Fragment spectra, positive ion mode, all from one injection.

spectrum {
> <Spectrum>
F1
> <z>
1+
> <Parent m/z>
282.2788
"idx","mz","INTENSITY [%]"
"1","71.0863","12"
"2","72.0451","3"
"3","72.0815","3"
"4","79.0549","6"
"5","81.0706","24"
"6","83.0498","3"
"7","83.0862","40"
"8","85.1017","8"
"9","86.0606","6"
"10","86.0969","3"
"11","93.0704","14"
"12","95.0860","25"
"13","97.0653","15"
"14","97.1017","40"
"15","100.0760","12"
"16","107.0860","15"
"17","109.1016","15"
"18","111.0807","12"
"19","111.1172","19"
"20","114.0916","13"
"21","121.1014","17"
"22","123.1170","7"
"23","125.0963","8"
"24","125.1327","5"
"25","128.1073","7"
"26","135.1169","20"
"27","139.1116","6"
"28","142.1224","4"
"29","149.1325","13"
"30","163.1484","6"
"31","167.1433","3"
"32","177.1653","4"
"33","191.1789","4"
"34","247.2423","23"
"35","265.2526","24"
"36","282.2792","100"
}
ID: Tentatively the lipid FA 18:1 amide (C18H35NO, [M+H]+). tR 871 s.
Annotated peaks: m/z 282.2792 C18H36NO+ (precursor); m/z 265.2526 C18H33O+ (loss of NH3); m/z 247.2423 C18H31+ (loss of H2O + NH3); m/z 167.1433 C11H19O+; m/z 149.1325 C11H17+; m/z 142.1224 C8H16NO+; m/z 139.1116 C9H15O+; m/z 135.1169 C10H15+; m/z 128.1073 C7H14NO+; m/z 125.1327 C9H17+; m/z 125.0963 C8H13O+; m/z 123.1170 C9H15+; m/z 121.1014 C9H13+; m/z 114.0916 C6H12NO+; m/z 111.1172 C8H15+; m/z 111.0807 C7H11O+; m/z 109.1016 C8H13+; m/z 107.0860 C8H11+; m/z 100.0760 C5H10NO+; m/z 97.1017 C7H13+; m/z 97.0653 C6H9O+; m/z 95.0860 C7H11+; m/z 93.0704 C7H9+; m/z 86.0969 C5H12N+; m/z 86.0606 C4H8NO+; m/z 85.1017 C6H13+; m/z 83.0862 C6H11+; m/z 83.0498 C5H7O+; m/z 81.0706 C6H9+; m/z 79.0549 C6H7+; m/z 72.0815 C4H10N+; m/z 72.0451 C3H6NO+; m/z 71.0863 C5H11+

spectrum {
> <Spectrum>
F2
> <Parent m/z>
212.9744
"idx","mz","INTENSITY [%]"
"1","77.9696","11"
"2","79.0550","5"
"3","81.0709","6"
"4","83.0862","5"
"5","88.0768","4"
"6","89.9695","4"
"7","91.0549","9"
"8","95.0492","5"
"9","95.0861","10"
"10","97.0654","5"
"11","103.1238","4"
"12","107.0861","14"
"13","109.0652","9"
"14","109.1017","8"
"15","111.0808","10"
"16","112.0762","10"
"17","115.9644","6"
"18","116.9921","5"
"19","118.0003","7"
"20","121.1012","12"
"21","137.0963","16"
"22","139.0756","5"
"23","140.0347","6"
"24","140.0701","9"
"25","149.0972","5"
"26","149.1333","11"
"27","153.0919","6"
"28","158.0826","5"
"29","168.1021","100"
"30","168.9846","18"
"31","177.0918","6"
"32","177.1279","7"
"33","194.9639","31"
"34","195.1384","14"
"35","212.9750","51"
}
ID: Losses from the precursor: H2O to 194.9639, CO2 to 168.9846. tR 880 s.

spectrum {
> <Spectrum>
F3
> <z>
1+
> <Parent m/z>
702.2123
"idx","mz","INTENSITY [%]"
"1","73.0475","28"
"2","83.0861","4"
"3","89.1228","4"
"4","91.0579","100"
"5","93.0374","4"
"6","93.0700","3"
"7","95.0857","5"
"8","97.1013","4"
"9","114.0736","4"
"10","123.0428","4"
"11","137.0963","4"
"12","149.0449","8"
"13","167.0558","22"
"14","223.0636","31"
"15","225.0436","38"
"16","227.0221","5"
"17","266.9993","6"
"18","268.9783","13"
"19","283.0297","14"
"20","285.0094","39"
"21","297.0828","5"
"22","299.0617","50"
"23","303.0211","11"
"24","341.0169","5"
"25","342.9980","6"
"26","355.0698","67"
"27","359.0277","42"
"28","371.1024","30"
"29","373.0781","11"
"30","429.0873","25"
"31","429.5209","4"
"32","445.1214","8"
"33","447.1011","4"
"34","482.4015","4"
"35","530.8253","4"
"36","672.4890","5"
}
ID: Likely siloxane background ion. tR 881 s.

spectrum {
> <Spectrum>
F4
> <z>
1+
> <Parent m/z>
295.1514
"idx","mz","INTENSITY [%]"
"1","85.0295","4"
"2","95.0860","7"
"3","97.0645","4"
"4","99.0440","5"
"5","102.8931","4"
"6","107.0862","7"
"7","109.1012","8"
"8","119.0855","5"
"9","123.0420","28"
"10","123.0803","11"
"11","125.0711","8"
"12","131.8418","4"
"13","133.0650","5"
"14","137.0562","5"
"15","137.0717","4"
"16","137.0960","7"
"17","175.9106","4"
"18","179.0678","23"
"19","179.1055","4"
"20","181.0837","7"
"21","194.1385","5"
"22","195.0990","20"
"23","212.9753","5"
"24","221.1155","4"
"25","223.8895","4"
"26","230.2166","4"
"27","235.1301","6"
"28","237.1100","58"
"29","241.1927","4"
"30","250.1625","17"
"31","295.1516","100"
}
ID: Ion C14H24NaO5+, likely [M+Na]+ of C14H24O5; structure open. tR 882 s.
Annotated peaks: m/z 295.1516 C14H24NaO5+ (precursor); m/z 237.1100 C11H18NaO4+ (loss of C3H6O); m/z 221.1155 C11H18NaO3+ (loss of C3H6O2); m/z 195.0990 C9H16NaO3+; m/z 181.0837 C8H14NaO3+; m/z 179.1055 C9H16NaO2+; m/z 179.0678 C8H12NaO3+; m/z 137.0960 C9H13O+; m/z 133.0650 C9H9O+; m/z 123.0803 C8H11O+; m/z 123.0420 C5H8NaO2+; m/z 119.0855 C9H11+; m/z 109.1012 C8H13+; m/z 107.0862 C8H11+; m/z 99.0440 C5H7O2+; m/z 97.0645 C6H9O+; m/z 95.0860 C7H11+; m/z 85.0295 C4H5O2+

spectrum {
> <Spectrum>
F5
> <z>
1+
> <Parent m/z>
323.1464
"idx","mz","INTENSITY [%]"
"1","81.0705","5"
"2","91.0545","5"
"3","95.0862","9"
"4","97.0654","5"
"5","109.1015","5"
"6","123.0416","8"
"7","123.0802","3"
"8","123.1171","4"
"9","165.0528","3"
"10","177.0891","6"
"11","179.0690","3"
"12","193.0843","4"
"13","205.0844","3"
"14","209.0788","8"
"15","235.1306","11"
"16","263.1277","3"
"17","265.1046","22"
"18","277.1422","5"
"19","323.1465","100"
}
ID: Ion C15H24NaO6+, likely [M+Na]+ of C15H24O6; structure open. tR 882 s.
Annotated peaks: m/z 323.1465 C15H24NaO6+ (precursor); m/z 277.1422 C14H22NaO4+ (loss of CH2O2); m/z 265.1046 C12H18NaO5+ (loss of C3H6O); m/z 235.1306 C12H20NaO3+ (loss of C3H4O3); m/z 209.0788 C9H14NaO4+; m/z 205.0844 C10H14NaO3+; m/z 193.0843 C9H14NaO3+; m/z 179.0690 C8H12NaO3+; m/z 177.0891 C9H14NaO2+; m/z 165.0528 C7H10NaO3+; m/z 123.1171 C9H15+; m/z 123.0802 C8H11O+; m/z 123.0416 C5H8NaO2+; m/z 109.1015 C8H13+; m/z 97.0654 C6H9O+; m/z 95.0862 C7H11+; m/z 91.0545 C7H7+; m/z 81.0705 C6H9+

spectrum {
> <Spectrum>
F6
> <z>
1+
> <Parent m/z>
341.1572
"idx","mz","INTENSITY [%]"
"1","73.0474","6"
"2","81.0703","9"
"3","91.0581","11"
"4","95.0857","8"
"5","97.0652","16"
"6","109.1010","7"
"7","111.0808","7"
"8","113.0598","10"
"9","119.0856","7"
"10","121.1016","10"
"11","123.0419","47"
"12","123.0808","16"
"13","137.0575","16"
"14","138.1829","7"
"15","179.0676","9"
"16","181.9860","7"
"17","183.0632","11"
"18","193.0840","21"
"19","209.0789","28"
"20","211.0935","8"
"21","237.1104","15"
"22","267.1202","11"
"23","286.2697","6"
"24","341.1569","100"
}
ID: Ion C15H26NaO7+, likely [M+Na]+ of C15H26O7; structure open. tR 884 s.
Annotated peaks: m/z 341.1569 C15H26NaO7+ (precursor); m/z 267.1202 C12H20NaO5+ (loss of C3H6O2); m/z 237.1104 C11H18NaO4+; m/z 209.0789 C9H14NaO4+; m/z 193.0840 C9H14NaO3+; m/z 183.0632 C7H12NaO4+; m/z 179.0676 C8H12NaO3+; m/z 137.0575 C6H10NaO2+; m/z 123.0808 C8H11O+; m/z 123.0419 C5H8NaO2+; m/z 121.1016 C9H13+; m/z 119.0856 C9H11+; m/z 113.0598 C6H9O2+; m/z 111.0808 C7H11O+; m/z 109.1010 C8H13+; m/z 97.0652 C6H9O+; m/z 95.0857 C7H11+; m/z 81.0703 C6H9+

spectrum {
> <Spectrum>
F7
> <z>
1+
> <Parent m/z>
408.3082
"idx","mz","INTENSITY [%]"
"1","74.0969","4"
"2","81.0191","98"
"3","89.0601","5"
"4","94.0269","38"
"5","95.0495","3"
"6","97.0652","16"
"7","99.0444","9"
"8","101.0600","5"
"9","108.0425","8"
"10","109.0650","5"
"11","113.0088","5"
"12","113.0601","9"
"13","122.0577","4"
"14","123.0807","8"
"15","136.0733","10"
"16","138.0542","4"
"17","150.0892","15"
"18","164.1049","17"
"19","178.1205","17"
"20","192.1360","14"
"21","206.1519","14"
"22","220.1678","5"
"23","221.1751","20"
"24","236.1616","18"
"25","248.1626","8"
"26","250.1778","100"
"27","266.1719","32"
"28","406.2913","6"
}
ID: Small ions: 123.0807 C8H11O+, 113.0601 C6H9O2+, 109.0650 C7H9O+, 101.0600 C5H9O2+, 99.0444 C5H7O2+, 97.0652 C6H9O+, 89.0601 C4H9O2+. tR 885 s.

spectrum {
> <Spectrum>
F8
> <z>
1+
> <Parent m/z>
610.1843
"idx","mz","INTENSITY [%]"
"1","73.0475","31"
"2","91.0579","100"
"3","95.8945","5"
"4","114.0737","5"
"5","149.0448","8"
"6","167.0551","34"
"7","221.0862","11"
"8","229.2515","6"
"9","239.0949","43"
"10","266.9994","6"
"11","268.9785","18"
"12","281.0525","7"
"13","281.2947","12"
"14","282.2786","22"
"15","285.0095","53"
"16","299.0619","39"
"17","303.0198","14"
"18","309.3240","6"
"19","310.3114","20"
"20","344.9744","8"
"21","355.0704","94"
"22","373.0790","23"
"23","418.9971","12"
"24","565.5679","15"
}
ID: Likely siloxane background ion. tR 905 s.

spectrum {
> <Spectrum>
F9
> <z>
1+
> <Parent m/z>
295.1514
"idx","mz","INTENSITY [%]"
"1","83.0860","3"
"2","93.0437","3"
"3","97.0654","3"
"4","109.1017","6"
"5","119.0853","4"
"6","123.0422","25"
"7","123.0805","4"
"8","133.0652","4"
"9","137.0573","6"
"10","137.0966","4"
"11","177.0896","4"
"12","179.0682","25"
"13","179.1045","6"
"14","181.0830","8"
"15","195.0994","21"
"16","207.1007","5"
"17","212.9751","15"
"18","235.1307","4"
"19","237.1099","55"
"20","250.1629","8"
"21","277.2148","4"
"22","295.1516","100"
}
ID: Ion C14H24NaO5+, likely [M+Na]+ of C14H24O5; structure open. tR 906 s.
Annotated peaks: m/z 295.1516 C14H24NaO5+ (precursor); m/z 237.1099 C11H18NaO4+ (loss of C3H6O); m/z 235.1307 C12H20NaO3+ (loss of C2H4O2); m/z 207.1007 C10H16NaO3+ (loss of C4H8O2); m/z 195.0994 C9H16NaO3+; m/z 179.1045 C9H16NaO2+; m/z 179.0682 C8H12NaO3+; m/z 177.0896 C9H14NaO2+; m/z 137.0966 C9H13O+; m/z 137.0573 C6H10NaO2+; m/z 133.0652 C9H9O+; m/z 123.0805 C8H11O+; m/z 123.0422 C5H8NaO2+; m/z 119.0853 C9H11+; m/z 109.1017 C8H13+; m/z 97.0654 C6H9O+; m/z 83.0860 C6H11+

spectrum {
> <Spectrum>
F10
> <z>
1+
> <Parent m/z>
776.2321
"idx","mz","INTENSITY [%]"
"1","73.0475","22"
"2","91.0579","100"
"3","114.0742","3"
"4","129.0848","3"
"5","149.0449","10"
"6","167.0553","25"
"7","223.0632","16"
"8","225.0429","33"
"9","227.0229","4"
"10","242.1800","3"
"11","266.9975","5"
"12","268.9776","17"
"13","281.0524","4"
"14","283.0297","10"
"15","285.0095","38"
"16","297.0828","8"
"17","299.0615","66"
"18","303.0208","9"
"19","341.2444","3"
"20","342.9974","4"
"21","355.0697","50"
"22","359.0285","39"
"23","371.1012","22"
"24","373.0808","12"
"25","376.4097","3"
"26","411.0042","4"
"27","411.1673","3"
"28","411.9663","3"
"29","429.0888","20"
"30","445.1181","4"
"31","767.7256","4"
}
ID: Likely siloxane background ion. tR 907 s.

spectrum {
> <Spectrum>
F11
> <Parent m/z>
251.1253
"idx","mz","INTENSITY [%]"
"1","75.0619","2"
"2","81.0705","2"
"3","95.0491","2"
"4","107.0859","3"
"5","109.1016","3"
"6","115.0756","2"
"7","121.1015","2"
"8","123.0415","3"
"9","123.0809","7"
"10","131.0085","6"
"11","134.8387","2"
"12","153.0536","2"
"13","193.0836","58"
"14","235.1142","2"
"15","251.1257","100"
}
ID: Ion C12H20NaO4+, likely [M+Na]+ of C12H20O4; structure open. tR 913 s.
Annotated peaks: m/z 251.1257 C12H20NaO4+ (precursor); m/z 193.0836 C9H14NaO3+ (loss of C3H6O); m/z 153.0536 C6H10NaO3+ (loss of C6H10O); m/z 123.0809 C8H11O+; m/z 123.0415 C5H8NaO2+; m/z 109.1016 C8H13+; m/z 107.0859 C8H11+

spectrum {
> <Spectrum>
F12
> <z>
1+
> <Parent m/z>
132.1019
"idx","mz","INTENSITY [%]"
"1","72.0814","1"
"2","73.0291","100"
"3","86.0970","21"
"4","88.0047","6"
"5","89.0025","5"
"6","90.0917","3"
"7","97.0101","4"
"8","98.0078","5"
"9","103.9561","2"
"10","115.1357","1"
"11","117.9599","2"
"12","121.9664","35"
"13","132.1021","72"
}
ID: Ion C6H14NO2+, likely [M+H]+ of C6H13NO2; structure open. Class: Carboxylic acids and derivatives. This scan alone may not settle the call. tR 918 s.
Annotated peaks: m/z 132.1021 C6H14NO2+ (precursor); m/z 86.0970 C5H12N+ (loss of CH2O2); m/z 73.0291 C3H5O2+ (loss of C3H9N)
Possible structures for C6H13NO2 [M+H]+ (probability): Leucine, CC(C)CC(N)C(=O)O: 0.19; none of these: 0.81

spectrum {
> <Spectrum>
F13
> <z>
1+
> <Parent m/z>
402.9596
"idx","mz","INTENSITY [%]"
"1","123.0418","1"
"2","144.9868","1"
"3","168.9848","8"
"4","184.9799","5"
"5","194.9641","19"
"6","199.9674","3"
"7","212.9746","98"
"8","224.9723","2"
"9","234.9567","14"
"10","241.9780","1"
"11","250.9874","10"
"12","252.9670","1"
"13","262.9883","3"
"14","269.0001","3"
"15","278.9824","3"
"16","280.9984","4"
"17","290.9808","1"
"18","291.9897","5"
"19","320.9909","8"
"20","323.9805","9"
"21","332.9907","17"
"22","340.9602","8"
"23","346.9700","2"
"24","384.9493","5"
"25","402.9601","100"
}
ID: Likely inorganic or metal-containing ion. tR 928 s.

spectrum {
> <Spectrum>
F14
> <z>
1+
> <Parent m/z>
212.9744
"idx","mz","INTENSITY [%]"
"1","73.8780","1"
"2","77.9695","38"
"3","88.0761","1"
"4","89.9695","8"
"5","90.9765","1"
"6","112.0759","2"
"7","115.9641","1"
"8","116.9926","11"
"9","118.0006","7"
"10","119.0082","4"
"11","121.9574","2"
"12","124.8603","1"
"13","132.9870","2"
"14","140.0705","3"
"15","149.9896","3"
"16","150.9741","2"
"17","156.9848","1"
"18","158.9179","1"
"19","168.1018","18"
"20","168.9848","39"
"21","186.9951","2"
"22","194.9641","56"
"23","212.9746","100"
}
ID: Likely inorganic or metal-containing ion. This scan alone may not settle the call. tR 929 s.

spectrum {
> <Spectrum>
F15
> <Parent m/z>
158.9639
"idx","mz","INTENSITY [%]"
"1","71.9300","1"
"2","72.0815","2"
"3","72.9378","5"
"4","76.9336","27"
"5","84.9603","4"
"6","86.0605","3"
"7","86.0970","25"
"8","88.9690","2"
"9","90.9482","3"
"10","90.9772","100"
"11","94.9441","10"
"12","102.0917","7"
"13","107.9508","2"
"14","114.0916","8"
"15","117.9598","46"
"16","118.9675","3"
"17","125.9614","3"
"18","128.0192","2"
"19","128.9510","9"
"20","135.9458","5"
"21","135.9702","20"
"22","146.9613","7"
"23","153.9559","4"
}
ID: Likely inorganic or metal-containing ion. tR 930 s.

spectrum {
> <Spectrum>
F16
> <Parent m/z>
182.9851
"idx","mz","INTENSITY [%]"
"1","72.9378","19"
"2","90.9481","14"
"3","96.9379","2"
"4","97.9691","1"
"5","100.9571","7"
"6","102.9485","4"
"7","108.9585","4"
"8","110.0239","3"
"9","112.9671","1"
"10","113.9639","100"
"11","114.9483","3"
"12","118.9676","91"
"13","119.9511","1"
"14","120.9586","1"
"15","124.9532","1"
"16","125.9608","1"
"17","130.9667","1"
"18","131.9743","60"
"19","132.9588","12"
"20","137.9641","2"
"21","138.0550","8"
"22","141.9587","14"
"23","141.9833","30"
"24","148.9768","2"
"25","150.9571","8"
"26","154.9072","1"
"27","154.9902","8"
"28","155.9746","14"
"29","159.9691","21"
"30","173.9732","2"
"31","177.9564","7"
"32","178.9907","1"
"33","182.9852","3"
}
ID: Likely inorganic or metal-containing ion. tR 931 s.

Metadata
Source given for the study: Streptomyces
Instrument: Q Exactive
Study: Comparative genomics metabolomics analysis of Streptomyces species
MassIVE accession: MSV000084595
